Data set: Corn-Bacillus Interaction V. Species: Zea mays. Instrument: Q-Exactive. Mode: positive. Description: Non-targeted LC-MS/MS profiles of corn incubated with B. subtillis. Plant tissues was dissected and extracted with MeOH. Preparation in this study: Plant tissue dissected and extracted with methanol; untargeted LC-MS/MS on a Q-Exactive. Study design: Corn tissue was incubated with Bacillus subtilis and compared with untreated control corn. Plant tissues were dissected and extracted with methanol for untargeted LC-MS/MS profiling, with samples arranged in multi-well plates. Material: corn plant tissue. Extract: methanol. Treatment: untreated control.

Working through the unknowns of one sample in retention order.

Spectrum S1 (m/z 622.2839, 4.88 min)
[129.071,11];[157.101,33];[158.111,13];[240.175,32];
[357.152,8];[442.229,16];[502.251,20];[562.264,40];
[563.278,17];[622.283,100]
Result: Neutral losses: C2H4O2 to 562.264. Fragments with one fitting formula: 157.101 C12H13+.

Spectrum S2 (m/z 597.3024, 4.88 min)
[79.055,6] (C6H7+);[81.070,18] (C6H9+);[83.087,8] (C6H11+);[93.071,7] (C7H9+);
[95.086,22] (C7H11+);[109.101,12] (C8H13+);[121.103,6];[123.118,5];
[337.273,100] (C21H37O3+);[338.277,24]
Result: A weak lead: LPI 18:2, C27H49O12P, [M+H]+. A better scan would help confirm this.

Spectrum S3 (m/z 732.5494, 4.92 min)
[81.070,13] (C6H9+);[95.086,14] (C7H11+);[115.076,14] (C6H11O2+);[117.091,100] (C6H13O2+);
[134.982,13];[175.133,47] (C9H19O3+);[184.074,28] (C9H12O4+•);[603.535,31];
[604.538,14];[621.486,13]
Result: [M+NH4]+ of C36H74O13; best candidate, uncertain: PPG (12), CC(O)COC(C)COC(C)COC(C)COC(C)COC(C)COC(C)COC(C)COC(C)COC(C)COC(C)COC(C)CO. Likely class: Organooxygen compounds. A better scan would help confirm this.
Possible structures for C36H74O13 [M+NH4]+ (probability): 0.64 PPG (12), CC(O)COC(C)COC(C)COC(C)COC(C)COC(C)COC(C)COC(C)COC(C)COC(C)COC(C)COC(C)CO; 0.04 OCCCOCCCOCCCOCCCOCCCOCCCOCCCOCCCOCCCOCCCOCCCOCCCO; 0.32 other
